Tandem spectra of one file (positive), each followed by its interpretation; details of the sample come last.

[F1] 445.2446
strong (>30%): 141.066 [C6H9N2O2+] 180.102 [C10H14NO2+] 301.154 [C17H21N2O3+] 302.157
medium (5-30%): 70.065 [C4H8N+] 72.081 [C4H10N+] 81.070 [C6H9+] 83.085 [C6H11+] 84.081 [C5H10N+] 86.097 [C5H12N+] 95.085 [C7H11+] 99.081 [C6H11O+] 105.070 [C8H9+] 109.101 [C8H13+] 121.102 [C9H13+] 126.091 [C7H12NO+] 140.068 145.100 152.071 [C8H10NO2+] 157.102 [C12H13+] 168.102 [C9H14NO2+] 182.034 229.132 231.113 [C13H15N2O2+] 238.081 265.158 [C19H21O+] 409.272 445.251
weak (<5%): 69.040 80.922 82.964 344.730
-> Best ion formula, uncertain: C23H33N4O5+. tR 202 s.

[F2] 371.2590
strong (>30%): 353.248 [C24H33O2+ (loss of H2O)] 371.259 [C24H35O3+ (precursor)]
medium (5-30%): 55.055 [C4H7+] 81.070 [C6H9+] 93.070 [C7H9+] 95.086 [C7H11+] 101.060 [C5H9O2+] 107.085 [C8H11+] 109.101 [C8H13+] 119.085 [C9H11+] 126.091 131.085 [C10H11+] 133.101 [C10H13+] 143.086 [C11H11+] 145.101 [C11H13+] 157.101 [C12H13+] 159.117 [C12H15+] 161.097 [C11H13O+] 169.101 [C13H13+] 171.117 [C13H15+] 197.133 [C15H17+] 205.122 [C13H17O2+] 211.148 [C16H19+] 225.165 [C17H21+] 239.179 [C18H23+] 252.187 311.199 335.237 [C24H31O+ (loss of 2 H2O)] 354.252
weak (<5%): 91.054 [C7H7+] 105.070 [C8H9+] 123.080 [C8H11O+] 151.112 [C10H15O+] 155.085 [C12H11+] 199.148 [C15H19+] 253.194
-> Ion C24H35O3+, likely [M+H-2H2O]+ of C24H38O5; structure open. Class: Steroids and steroid derivatives. tR 202 s.
Chance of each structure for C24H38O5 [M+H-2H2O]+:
0.12 CC(CCC(=O)O)C1CCC2C3C(=CC(O)C12C)C1(C)CCC(O)CC1CC3O
0.10 CC(CCC(=O)O)C1CCC2C3C(=O)C(O)C4CC(O)CCC4(C)C3CCC12C
0.03 CC(CCC(=O)O)C1CCC2C3C(O)C=C4CC(O)CCC4(C)C3C(O)CC12C
0.75 none of these

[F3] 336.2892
strong (>30%): 91.054 [C7H7+] 336.289 [C21H38NO2+ (precursor)]
medium (5-30%): 58.066 [C3H8N+] 126.091 [C7H12NO+] 164.071 182.081 210.113 226.217 [C14H28NO+] 244.227 [C14H30NO2+ (loss of C7H8)]
weak (<5%): 81.070 [C6H9+] 83.085 [C6H11+] 88.044 93.070 [C7H9+] 95.085 [C7H11+] 133.065 [C9H9O+] 133.101 [C10H13+] 136.075 [C8H10NO+] 143.085 [C11H11+] 157.826 211.116 222.057 228.233 [C14H30NO+] 273.040 285.807 317.209 318.206
-> Ion C21H38NO2+, likely [M]+ of C21H38NO2; structure open. Class: Benzene and substituted derivatives. tR 203 s.
Chance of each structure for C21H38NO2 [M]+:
0.19 C[N+](C)(CCCCCCCCCCC(O)CO)Cc1ccccc1 (in silico)
0.81 none of these

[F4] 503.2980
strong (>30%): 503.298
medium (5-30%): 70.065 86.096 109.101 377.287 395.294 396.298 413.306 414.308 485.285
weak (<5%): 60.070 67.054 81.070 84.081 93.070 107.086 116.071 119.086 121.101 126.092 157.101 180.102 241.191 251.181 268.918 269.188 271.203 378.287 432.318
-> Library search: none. Formula: undetermined. By mass alone: 157.101 C12H13+, 126.092 C7H12NO+, 121.101 C9H13+, 119.086 C9H11+, 116.071 C5H10NO2+, 109.101 C8H13+, 107.086 C8H11+, 93.070 C7H9+, 86.096 C5H12N+, 84.081 C5H10N+, 81.070 C6H9+, 70.065 C4H8N+, 67.054 C5H7+. Commonly read as 86.096 (leucine or isoleucine immonium), 70.065 (proline immonium), though other structures fit. tR 203 s.

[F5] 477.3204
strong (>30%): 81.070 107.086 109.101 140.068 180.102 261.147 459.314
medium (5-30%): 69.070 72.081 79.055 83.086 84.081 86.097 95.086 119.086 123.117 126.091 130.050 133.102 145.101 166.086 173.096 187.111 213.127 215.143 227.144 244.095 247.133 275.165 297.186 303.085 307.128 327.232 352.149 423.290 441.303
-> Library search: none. Formula: undetermined. Neutral losses: 3 H2O to 423.290. By mass alone: 145.101 C11H13+, 130.050 C5H8NO3+, 126.091 C7H12NO+, 123.117 C9H15+, 119.086 C9H11+, 109.101 C8H13+, 107.086 C8H11+, 95.086 C7H11+, 86.097 C5H12N+, 84.081 C5H10N+, 83.086 C6H11+, 81.070 C6H9+, 79.055 C6H7+, 72.081 C4H10N+, 69.070 C5H9+. tR 203 s.

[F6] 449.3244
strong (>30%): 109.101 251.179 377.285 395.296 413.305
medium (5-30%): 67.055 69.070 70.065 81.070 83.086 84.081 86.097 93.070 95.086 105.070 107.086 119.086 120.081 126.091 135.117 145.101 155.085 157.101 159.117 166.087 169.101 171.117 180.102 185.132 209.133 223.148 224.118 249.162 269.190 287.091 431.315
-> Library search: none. Formula: undetermined. Neutral losses: H2O to 431.315. By mass alone: 171.117 C13H15+, 169.101 C13H13+, 166.087 C9H12NO2+, 159.117 C12H15+, 157.101 C12H13+, 155.085 C12H11+, 145.101 C11H13+, 135.117 C10H15+, 126.091 C7H12NO+, 120.081 C8H10N+, 119.086 C9H11+, 109.101 C8H13+, 107.086 C8H11+, 105.070 C8H9+, 95.086 C7H11+, 93.070 C7H9+, 86.097 C5H12N+, 84.081 C5H10N+, 83.086 C6H11+, 81.070 C6H9+, 70.065 C4H8N+, 69.070 C5H9+, 67.055 C5H7+. tR 204 s.

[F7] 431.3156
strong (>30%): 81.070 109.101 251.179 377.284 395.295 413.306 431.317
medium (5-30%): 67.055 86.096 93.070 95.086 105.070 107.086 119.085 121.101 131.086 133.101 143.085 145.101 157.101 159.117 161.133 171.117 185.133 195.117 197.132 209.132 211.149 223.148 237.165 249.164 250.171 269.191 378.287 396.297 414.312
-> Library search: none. Formula: undetermined. Neutral losses: H2O to 413.306, 2 H2O to 395.295, 3 H2O to 377.284. By mass alone: 171.117 C13H15+, 161.133 C12H17+, 159.117 C12H15+, 157.101 C12H13+, 145.101 C11H13+, 143.085 C11H11+, 133.101 C10H13+, 131.086 C10H11+, 121.101 C9H13+, 119.085 C9H11+, 109.101 C8H13+, 107.086 C8H11+, 105.070 C8H9+, 95.086 C7H11+, 93.070 C7H9+, 86.096 C5H12N+, 81.070 C6H9+, 67.055 C5H7+. tR 205 s.

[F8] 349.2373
strong (>30%): 349.238 [C21H33O4+ (precursor)]
medium (5-30%): 81.070 [C6H9+] 91.054 [C7H7+] 95.086 [C7H11+] 107.086 [C8H11+] 121.101 [C9H13+] 131.086 [C10H11+] 133.101 [C10H13+] 135.117 [C10H15+] 145.101 [C11H13+] 147.117 [C11H15+] 157.101 [C12H13+] 159.117 [C12H15+] 171.117 [C13H15+] 267.210 [C20H27+ (loss of CH6O4)] 277.194 [C21H25+ (loss of H8O4)] 295.205 313.215
weak (<5%): 93.070 [C7H9+] 105.070 [C8H9+] 109.101 [C8H13+] 119.085 [C9H11+] 143.085 [C11H11+] 161.132 [C12H17+] 165.127 [C11H17O+] 173.132 [C13H17+] 175.112 [C12H15O+] 185.133 [C14H17+] 187.111 [C13H15O+] 195.116 197.133 206.081 213.127 224.092 225.164 331.224
-> Ion formula C21H33O4+; adduct and structure open. tR 205 s.

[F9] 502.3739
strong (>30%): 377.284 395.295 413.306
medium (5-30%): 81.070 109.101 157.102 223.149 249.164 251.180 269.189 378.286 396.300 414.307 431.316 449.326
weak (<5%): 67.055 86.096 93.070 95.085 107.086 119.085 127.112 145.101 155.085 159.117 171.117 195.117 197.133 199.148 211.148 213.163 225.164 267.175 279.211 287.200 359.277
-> Ion C27H52NO7+, likely [M+NH4]+ of C27H48O7; structure open. Much of the strong signal is not assigned to this ion. tR 206 s.

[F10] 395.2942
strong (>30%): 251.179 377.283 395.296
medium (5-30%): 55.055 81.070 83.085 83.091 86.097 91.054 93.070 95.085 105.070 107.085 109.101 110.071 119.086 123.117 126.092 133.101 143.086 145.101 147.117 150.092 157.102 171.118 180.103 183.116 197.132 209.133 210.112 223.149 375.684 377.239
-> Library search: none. Formula: undetermined. By mass alone: 157.102 C12H13+, 150.092 C9H12NO+, 147.117 C11H15+, 145.101 C11H13+, 143.086 C11H11+, 133.101 C10H13+, 126.092 C7H12NO+, 123.117 C9H15+, 119.086 C9H11+, 110.071 C5H8N3+, 109.101 C8H13+, 107.085 C8H11+, 105.070 C8H9+, 95.085 C7H11+, 93.070 C7H9+, 91.054 C7H7+, 86.097 C5H12N+, 83.085 C6H11+, 81.070 C6H9+, 55.055 C4H7+. tR 206 s.

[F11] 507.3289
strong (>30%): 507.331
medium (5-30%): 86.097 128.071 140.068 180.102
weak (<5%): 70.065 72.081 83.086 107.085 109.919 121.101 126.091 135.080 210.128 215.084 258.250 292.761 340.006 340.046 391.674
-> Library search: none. Formula: undetermined. By mass alone: 128.071 C6H10NO2+, 126.091 C7H12NO+, 121.101 C9H13+, 107.085 C8H11+, 86.097 C5H12N+, 83.086 C6H11+, 72.081 C4H10N+, 70.065 C4H8N+. Commonly read as 86.097 (leucine or isoleucine immonium), 70.065 (proline immonium), though other structures fit. tR 206 s.

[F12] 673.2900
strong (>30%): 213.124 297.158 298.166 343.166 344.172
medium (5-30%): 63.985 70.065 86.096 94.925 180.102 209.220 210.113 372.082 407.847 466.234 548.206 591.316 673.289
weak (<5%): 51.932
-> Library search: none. Formula: undetermined. By mass alone: 86.096 C5H12N+, 70.065 C4H8N+. Commonly read as 70.065 (proline immonium), though other structures fit. tR 206 s.

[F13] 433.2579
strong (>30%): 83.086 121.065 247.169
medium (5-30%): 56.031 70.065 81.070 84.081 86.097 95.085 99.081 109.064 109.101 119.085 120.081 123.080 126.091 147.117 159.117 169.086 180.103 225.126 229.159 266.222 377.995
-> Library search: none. Formula: undetermined. By mass alone: 169.086 C9H13O3+, 159.117 C12H15+, 147.117 C11H15+, 126.091 C7H12NO+, 123.080 C8H11O+, 121.065 C8H9O+, 120.081 C8H10N+, 119.085 C9H11+, 109.101 C8H13+, 109.064 C7H9O+, 99.081 C6H11O+, 95.085 C7H11+, 86.097 C5H12N+, 84.081 C5H10N+, 83.086 C6H11+, 81.070 C6H9+, 70.065 C4H8N+. Commonly read as 120.081 (phenylalanine immonium), 86.097 (leucine or isoleucine immonium), 84.081 (lysine or pipecolate immonium), though other structures fit. tR 208 s.

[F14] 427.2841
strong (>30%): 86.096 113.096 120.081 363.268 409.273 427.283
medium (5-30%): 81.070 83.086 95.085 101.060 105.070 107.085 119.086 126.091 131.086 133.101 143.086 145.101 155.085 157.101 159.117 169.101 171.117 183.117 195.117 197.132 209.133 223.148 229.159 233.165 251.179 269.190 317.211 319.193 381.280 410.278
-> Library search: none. Formula: undetermined. Neutral losses: H2O to 409.273, CH2O2 + H2O to 363.268. By mass alone: 171.117 C13H15+, 169.101 C13H13+, 159.117 C12H15+, 157.101 C12H13+, 155.085 C12H11+, 145.101 C11H13+, 143.086 C11H11+, 133.101 C10H13+, 131.086 C10H11+, 126.091 C7H12NO+, 120.081 C8H10N+, 119.086 C9H11+, 113.096 C7H13O+, 107.085 C8H11+, 105.070 C8H9+, 101.060 C5H9O2+, 95.085 C7H11+, 86.096 C5H12N+, 83.086 C6H11+, 81.070 C6H9+. Commonly read as 120.081 (phenylalanine immonium), 86.096 (leucine or isoleucine immonium), though other structures fit. tR 209 s.

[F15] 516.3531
strong (>30%): 409.274 427.285 [C27H39O4+ (loss of H11NO4)] 445.295 [C27H41O5+ (loss of H9NO3)]
medium (5-30%): 113.096 [C7H13O+] 157.102 [C12H13+] 223.149 251.181 [C19H23+] 269.191 [C19H25O+] 363.268 381.280 [C26H37O2+] 410.279 428.289
weak (<5%): 81.070 84.081 107.086 159.118 [C12H15+] 185.135 209.134 211.149 237.165 399.290 446.302
-> Ion C27H50NO8+, likely [M+NH4]+ of C27H46O8; structure open. Class: Steroids and steroid derivatives. tR 209 s.

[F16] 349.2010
strong (>30%): 224.092 243.174 [C17H23O+] 285.184 313.215 331.190 [C20H27O4+ (loss of H2O)] 349.201 [C20H29O5+ (precursor)]
medium (5-30%): 81.070 [C6H9+] 83.086 [C6H11+] 91.054 [C7H7+] 93.070 [C7H9+] 95.085 [C7H11+] 105.070 [C8H9+] 107.086 [C8H11+] 109.101 [C8H13+] 119.085 [C9H11+] 121.065 [C8H9O+] 121.101 [C9H13+] 131.086 [C10H11+] 133.101 [C10H13+] 135.117 [C10H15+] 143.085 [C11H11+] 145.101 [C11H13+] 147.117 [C11H15+] 161.096 [C11H13O+] 164.071 171.117 [C13H15+] 173.133 [C13H17+] 225.164 [C17H21+] 267.174 [C19H23O+ (loss of CH6O4)] 267.210 277.217 289.180 [C18H25O3+ (loss of C2H4O2)] 295.203 303.193 313.181 [C20H25O3+ (loss of 2 H2O)] 331.228
-> Ion C20H29O5+, likely [M+H]+ of C20H28O5; structure open. tR 210 s.

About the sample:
Organism or sample type: Rattus norvegicus
Mass spectrometer: maXis
Method: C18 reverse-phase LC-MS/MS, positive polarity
Material: feces
Data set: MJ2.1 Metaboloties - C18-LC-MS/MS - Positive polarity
